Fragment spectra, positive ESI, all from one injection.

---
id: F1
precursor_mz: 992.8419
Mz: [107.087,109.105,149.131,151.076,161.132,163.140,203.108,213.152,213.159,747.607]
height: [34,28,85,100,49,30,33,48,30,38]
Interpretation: Low-mass fragments fit 107.087 C8H11+. No formula scored well. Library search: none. Elutes at 9.3 min. Energy setting: 20.

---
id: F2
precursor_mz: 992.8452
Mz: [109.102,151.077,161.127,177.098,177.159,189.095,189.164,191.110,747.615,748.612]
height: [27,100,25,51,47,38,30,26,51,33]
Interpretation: Low-mass fragments fit 109.102 C8H13+. No formula scored well. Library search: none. Elutes at 9.3 min. Energy setting: 20.

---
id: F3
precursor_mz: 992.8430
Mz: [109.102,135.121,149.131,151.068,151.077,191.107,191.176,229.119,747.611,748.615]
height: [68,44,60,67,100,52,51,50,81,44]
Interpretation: Low-mass fragments fit 109.102 C8H13+. No formula scored well. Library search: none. Elutes at 9.3 min. Energy setting: 20.

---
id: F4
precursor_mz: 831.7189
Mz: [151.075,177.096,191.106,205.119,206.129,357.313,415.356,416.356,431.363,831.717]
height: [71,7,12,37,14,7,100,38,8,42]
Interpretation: Tentative composition C56H95O4+. A better scan would help confirm this. (p = 0.77). Elutes at 9.3 min. Energy setting: 20.
Fragment ions: 151.075: C9H11O2+ | 191.106: C12H15O2+ | 357.313: C25H41O+ | 415.356: C28H47O2+ | 831.717: C56H95O4+ precursor

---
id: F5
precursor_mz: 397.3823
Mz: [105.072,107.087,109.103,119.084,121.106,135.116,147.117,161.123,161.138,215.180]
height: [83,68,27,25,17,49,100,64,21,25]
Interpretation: Tentative composition C29H49+. Possibly formed in the source. (p = 0.59). Elutes at 9.4 min. Energy setting: 20.
Fragment ions: 107.087: C8H11+ | 119.084: C9H11+ | 135.116: C10H15+ | 147.117: C11H15+ | 215.180: C16H23+

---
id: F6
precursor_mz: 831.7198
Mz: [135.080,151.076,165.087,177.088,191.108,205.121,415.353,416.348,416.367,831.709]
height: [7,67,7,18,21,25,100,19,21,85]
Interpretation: Tentative composition C56H95O4+. A better scan would help confirm this. (p = 0.77). Elutes at 9.3 min. Energy setting: 20.
Fragment ions: 135.080: C9H11O+ | 151.076: C9H11O2+ | 191.108: C12H15O2+ | 205.121: C13H17O2+ | 415.353: C28H47O2+

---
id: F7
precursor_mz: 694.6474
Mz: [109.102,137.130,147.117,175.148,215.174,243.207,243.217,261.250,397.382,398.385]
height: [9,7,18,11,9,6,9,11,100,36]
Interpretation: C47H84NO2+; most likely C47H80O2 as [M+NH4]+. No structure assigned. (p = 0.98). Elutes at 9.4 min. Energy setting: 20.
Ranked candidates for C47H80O2 [M+NH4]+: CC=C(CCC(C)C1CCC2C3CC=C4CC(OC(=O)CCCCCCCC=CCCCCCCCC)CCC4(C)C3CCC12C)C(C)C (14%) | SE 29:1/18:2, CCCCCC=CCC=CCCCCCCCC(=O)OC1CCC2(C)C(=CCC3C2CCC2(C)C(C(C)CCC(CC)C(C)C)CCC32)C1 (13%) | CCCCCCC=CC=CCCCCCCCC(=O)OC1CCC2(C)C(=CCC3C2CCC2(C)C(C(C)CCC(CC)C(C)C)CCC32)C1 (13%) | CCCCCC1CC1CC1CC1CCCCCCCC(=O)OC1CCC2(C)C(=CCC3C2CCC2(C)C(C(C)CCCC(C)C)CCC32)C1 (9%) | CCCCCCCCCC=CCCCCCCCC(=O)OC1CCC2(C)C(=CCC3C2CCC2(C)C(C(C)C=CC(C)C(C)C)CCC32)C1 (8%) | not listed (43%)
Fragment ions: 109.102: C8H13+ | 147.117: C11H15+ | 175.148: C13H19+ | 397.382: C29H49+

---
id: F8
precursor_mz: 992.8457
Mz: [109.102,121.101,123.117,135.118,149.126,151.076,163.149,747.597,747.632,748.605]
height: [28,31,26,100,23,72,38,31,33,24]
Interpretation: Low-mass fragments fit 163.149 C12H19+, 135.118 C10H15+, 123.117 C9H15+, 109.102 C8H13+. No formula scored well. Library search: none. Elutes at 9.3 min. Energy setting: 20.

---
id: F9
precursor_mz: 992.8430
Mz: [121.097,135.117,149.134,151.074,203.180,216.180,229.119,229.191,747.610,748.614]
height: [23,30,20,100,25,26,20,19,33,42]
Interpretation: Low-mass fragments fit 149.134 C11H17+, 135.117 C10H15+. No formula scored well. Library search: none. Elutes at 9.3 min. Energy setting: 20.

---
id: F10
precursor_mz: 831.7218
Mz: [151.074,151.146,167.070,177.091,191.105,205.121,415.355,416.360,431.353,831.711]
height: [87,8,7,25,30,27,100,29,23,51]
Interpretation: Tentative composition C56H95O4+. (p = 0.51). Elutes at 9.3 min. Energy setting: 20.
Fragment ions: 151.074: C9H11O2+ | 167.070: C9H11O3+ | 177.091: C11H13O2+ | 191.105: C12H15O2+ | 205.121: C13H17O2+ | 415.355: C28H47O2+ | 431.353: C28H47O3+

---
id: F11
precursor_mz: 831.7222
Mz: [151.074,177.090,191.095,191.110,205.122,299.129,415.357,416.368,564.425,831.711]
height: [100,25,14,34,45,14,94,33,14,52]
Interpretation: Tentative composition C56H95O4+. (p = 0.78). Elutes at 9.3 min. Energy setting: 20.
Fragment ions: 151.074: C9H11O2+ | 177.090: C11H13O2+ | 205.122: C13H17O2+ | 299.129: C18H19O4+ | 415.357: C28H47O2+

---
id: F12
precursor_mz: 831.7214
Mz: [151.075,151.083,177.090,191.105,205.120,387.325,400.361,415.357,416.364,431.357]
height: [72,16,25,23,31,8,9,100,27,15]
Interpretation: Tentative composition C56H95O4+. (p = 0.78). Elutes at 9.3 min. Energy setting: 20.
Fragment ions: 151.075: C9H11O2+ | 177.090: C11H13O2+ | 191.105: C12H15O2+ | 387.325: C26H43O2+ | 415.357: C28H47O2+

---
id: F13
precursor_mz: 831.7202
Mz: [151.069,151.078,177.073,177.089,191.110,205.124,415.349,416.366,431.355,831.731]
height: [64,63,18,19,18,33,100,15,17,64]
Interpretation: Tentative composition C56H95O4+. Another ion of the same compound would help confirm this. Some main peaks are unassigned, so the spectrum may be mixed. Elutes at 9.3 min. Energy setting: 20.

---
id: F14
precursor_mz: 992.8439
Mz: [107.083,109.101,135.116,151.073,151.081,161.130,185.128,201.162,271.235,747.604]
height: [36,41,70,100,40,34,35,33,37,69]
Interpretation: No formula scored well. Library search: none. Elutes at 9.3 min. Energy setting: 20.

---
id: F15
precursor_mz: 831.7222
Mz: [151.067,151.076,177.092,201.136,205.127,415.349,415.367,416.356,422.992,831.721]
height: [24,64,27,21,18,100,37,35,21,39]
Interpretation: Tentative composition C56H95O4+. A better scan would help confirm this. Some main peaks are unassigned, so the spectrum may be mixed. Elutes at 9.4 min. Energy setting: 20.

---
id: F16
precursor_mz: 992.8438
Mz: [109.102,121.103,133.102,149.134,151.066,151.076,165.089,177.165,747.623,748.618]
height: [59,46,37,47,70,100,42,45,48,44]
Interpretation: Low-mass fragments fit 149.134 C11H17+, 133.102 C10H13+, 109.102 C8H13+. No formula scored well. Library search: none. Elutes at 9.2 min. Energy setting: 20.

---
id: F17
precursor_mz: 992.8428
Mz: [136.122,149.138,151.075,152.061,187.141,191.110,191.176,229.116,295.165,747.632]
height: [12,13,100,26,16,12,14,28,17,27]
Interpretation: Low-mass fragments fit 149.138 C5H17N4O+. No formula scored well. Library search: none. Elutes at 9.3 min. Energy setting: 20.

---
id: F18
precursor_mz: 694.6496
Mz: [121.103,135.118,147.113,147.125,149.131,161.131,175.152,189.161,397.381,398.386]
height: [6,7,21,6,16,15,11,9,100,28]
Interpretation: Likely SE 29:1/18:2, CCCCCC=CCC=CCCCCCCCC(=O)OC1CCC2(C)C(=CCC3C2CCC2(C)C(C(C)CCC(CC)C(C)C)CCC32)C1 or a close isomer (C47H80O2, [M+NH4]+). (p = 0.75). Elutes at 9.4 min. Energy setting: 20.
Ranked candidates for C47H80O2 [M+NH4]+: SE 29:1/18:2, CCCCCC=CCC=CCCCCCCCC(=O)OC1CCC2(C)C(=CCC3C2CCC2(C)C(C(C)CCC(CC)C(C)C)CCC32)C1 (23%) | CC=C(CCC(C)C1CCC2C3CC=C4CC(OC(=O)CCCCCCCC=CCCCCCCCC)CCC4(C)C3CCC12C)C(C)C (19%) | CCCCCCC=CC=CCCCCCCCC(=O)OC1CCC2(C)C(=CCC3C2CCC2(C)C(C(C)CCC(CC)C(C)C)CCC32)C1 (10%) | CCCCCCCCCC=CCCCCCCCC(=O)OC1CCC2(C)C(=CCC3C2CCC2(C)C(C(C)C=CC(C)C(C)C)CCC32)C1 (5%) | not listed (43%)
Fragment ions: 135.118: C10H15+ | 161.131: C12H17+ | 397.381: C29H49+

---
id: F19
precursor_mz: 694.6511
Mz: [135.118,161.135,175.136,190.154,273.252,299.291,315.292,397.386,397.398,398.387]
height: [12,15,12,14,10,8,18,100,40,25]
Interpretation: Likely SE 29:1/18:2, CCCCCC=CCC=CCCCCCCCC(=O)OC1CCC2(C)C(=CCC3C2CCC2(C)C(C(C)CCC(CC)C(C)C)CCC32)C1 or a close isomer (C47H80O2, [M+NH4]+). (p = 0.75). Elutes at 9.4 min. Energy setting: 20.
Ranked candidates for C47H80O2 [M+NH4]+: SE 29:1/18:2, CCCCCC=CCC=CCCCCCCCC(=O)OC1CCC2(C)C(=CCC3C2CCC2(C)C(C(C)CCC(CC)C(C)C)CCC32)C1 (14%) | CCC=CCC=CCC=CCCCCCCCC(=O)OC1CCC2(C)C(CCC3C2CCC2(C)C(C(C)CCC(CC)C(C)C)CCC32)C1 (12%) | CCCCCCC=CC=CCCCCCCCC(=O)OC1CCC2(C)C(=CCC3C2CCC2(C)C(C(C)CCC(CC)C(C)C)CCC32)C1 (10%) | CC=C(CCC(C)C1CCC2C3CC=C4CC(OC(=O)CCCCCCCC=CCCCCCCCC)CCC4(C)C3CCC12C)C(C)C (10%) | CCCCCCCCCC=CCCCCCCCC(=O)OC1CCC2(C)C(=CCC3C2CCC2(C)C(C(C)C=CC(C)C(C)C)CCC32)C1 (6%) | not listed (48%)
Fragment ions: 135.118: C10H15+ | 397.386: C29H49+

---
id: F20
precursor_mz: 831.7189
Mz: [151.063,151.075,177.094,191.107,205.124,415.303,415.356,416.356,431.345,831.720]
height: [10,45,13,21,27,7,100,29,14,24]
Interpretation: Tentative composition C56H95O4+. (p = 0.78). Elutes at 9.3 min. Energy setting: 20.
Fragment ions: 151.075: C9H11O2+ | 191.107: C12H15O2+ | 205.124: C13H17O2+ | 415.303: C30H39O+ | 415.356: C28H47O2+ | 831.720: C56H95O4+ precursor

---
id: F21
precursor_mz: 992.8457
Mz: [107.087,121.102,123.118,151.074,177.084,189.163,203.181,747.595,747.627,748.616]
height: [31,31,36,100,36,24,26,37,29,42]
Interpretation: Low-mass fragments fit 123.118 C9H15+, 107.087 C8H11+. No formula scored well. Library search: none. Elutes at 9.3 min. Energy setting: 20.

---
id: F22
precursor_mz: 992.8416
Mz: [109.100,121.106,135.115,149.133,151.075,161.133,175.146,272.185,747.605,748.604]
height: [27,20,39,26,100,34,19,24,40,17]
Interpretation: Low-mass fragments fit 161.133 C12H17+, 149.133 C11H17+. No formula scored well. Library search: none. Elutes at 9.3 min. Energy setting: 20.

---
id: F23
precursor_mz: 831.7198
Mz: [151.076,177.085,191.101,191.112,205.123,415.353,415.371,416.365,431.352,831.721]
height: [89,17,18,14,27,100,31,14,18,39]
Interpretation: Tentative composition C56H95O4+. A better scan would help confirm this. (p = 0.77). Elutes at 9.3 min. Energy setting: 20.
Fragment ions: 151.076: C9H11O2+ | 205.123: C13H17O2+ | 415.353: C28H47O2+ | 431.352: C28H47O3+

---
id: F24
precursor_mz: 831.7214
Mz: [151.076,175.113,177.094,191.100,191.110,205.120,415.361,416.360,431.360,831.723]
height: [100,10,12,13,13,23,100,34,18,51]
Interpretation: Tentative composition C56H95O4+. Another ion of the same compound would help confirm this. (p = 0.60). Elutes at 9.3 min. Energy setting: 20.
Fragment ions: 151.076: C9H11O2+ | 175.113: C12H15O+ | 415.361: C28H47O2+ | 831.723: C56H95O4+ precursor

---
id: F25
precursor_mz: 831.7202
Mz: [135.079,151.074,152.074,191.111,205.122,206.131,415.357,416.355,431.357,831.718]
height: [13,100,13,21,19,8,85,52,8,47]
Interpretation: Tentative composition C56H95O4+. Another ion of the same compound would help confirm this. (p = 0.55). Elutes at 9.3 min. Energy setting: 20.
Fragment ions: 151.074: C9H11O2+ | 205.122: C13H17O2+ | 415.357: C28H47O2+ | 831.718: C56H95O4+ precursor

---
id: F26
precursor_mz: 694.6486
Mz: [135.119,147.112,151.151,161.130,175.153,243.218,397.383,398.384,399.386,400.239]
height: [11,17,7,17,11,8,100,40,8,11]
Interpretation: C47H84NO2+; most likely C47H80O2 as [M+NH4]+. No structure assigned. Some main peaks are unassigned, so the spectrum may be mixed. Elutes at 9.4 min. Energy setting: 20.

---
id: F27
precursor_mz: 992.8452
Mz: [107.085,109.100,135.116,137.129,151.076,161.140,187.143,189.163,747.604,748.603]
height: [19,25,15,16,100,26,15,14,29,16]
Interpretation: Low-mass fragments fit 161.140 C6H17N4O+. No formula scored well. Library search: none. Elutes at 9.3 min. Energy setting: 20.

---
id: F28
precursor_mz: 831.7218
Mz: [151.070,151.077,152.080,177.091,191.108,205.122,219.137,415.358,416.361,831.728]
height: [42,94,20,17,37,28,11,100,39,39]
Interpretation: Tentative composition C56H95O4+. A better scan would help confirm this. (p = 0.77). Elutes at 9.3 min. Energy setting: 20.
Fragment ions: 177.091: C11H13O2+ | 191.108: C12H15O2+ | 205.122: C13H17O2+ | 219.137: C14H19O2+ | 415.358: C28H47O2+ | 831.728: C56H95O4+ precursor

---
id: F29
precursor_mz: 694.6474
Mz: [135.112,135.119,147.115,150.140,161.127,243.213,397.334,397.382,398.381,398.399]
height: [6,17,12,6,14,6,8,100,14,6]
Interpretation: C47H84NO2+; most likely C47H80O2 as [M+NH4]+. No structure assigned. (p = 0.99). Elutes at 9.4 min. Energy setting: 20.
Ranked candidates for C47H80O2 [M+NH4]+: CCCCCCC=CC=CCCCCCCCC(=O)OC1CCC2(C)C(=CCC3C2CCC2(C)C(C(C)CCC(CC)C(C)C)CCC32)C1 (14%) | SE 29:1/18:2, CCCCCC=CCC=CCCCCCCCC(=O)OC1CCC2(C)C(=CCC3C2CCC2(C)C(C(C)CCC(CC)C(C)C)CCC32)C1 (13%) | CC=C(CCC(C)C1CCC2C3CC=C4CC(OC(=O)CCCCCCCC=CCCCCCCCC)CCC4(C)C3CCC12C)C(C)C (13%) | CCCCCCCCCC=CCCCCCCCC(=O)OC1CCC2(C)C(=CCC3C2CCC2(C)C(C(C)C=CC(C)C(C)C)CCC32)C1 (8%) | CCCCCC1CC1CC1CC1CCCCCCCC(=O)OC1CCC2(C)C(=CCC3C2CCC2(C)C(C(C)CCCC(C)C)CCC32)C1 (7%) | not listed (45%)
Fragment ions: 243.213: C18H27+ | 397.382: C29H49+ | 398.381: C28H48N+ | 398.399: C25H52NO2+

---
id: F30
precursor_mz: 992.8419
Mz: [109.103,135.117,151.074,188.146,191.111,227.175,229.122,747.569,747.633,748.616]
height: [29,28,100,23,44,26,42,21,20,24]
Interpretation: No formula scored well. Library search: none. Elutes at 9.3 min. Energy setting: 20.

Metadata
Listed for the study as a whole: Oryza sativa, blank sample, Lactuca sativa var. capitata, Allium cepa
MS platform: Waters Xevo G2 Q-Tof
This injection: tissue: leaf, stem; growth med: soil (promix and vermiculite); organism: Lactuca sativa var. crispa
Study: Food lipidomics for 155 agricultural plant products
